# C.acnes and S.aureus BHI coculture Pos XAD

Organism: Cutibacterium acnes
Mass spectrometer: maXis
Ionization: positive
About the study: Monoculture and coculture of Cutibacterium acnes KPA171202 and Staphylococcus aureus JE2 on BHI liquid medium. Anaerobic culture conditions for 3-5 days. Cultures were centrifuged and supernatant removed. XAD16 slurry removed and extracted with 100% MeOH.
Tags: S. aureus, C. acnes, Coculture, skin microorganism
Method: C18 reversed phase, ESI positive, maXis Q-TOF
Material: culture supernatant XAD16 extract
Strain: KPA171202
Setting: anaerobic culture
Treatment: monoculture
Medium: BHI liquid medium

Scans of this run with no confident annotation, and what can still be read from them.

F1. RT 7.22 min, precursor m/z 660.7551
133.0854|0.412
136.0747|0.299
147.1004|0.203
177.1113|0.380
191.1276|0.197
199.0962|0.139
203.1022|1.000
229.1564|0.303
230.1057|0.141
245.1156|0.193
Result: Small ions: 133.0854 C6H13O3+. Often a marker: 133.0854 (polyethylene glycol unit); isomers are possible. Formula: undetermined. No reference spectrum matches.

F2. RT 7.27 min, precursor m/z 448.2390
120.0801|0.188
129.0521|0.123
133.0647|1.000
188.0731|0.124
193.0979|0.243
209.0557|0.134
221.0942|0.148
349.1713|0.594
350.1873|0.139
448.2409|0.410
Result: Best ion formula, uncertain: C21H35N3NaO6+. Another ion of the same compound would help confirm this.

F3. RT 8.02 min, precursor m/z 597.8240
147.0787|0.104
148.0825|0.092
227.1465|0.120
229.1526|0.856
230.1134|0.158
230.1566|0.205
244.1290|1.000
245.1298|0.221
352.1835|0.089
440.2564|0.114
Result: Formula: undetermined. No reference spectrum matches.
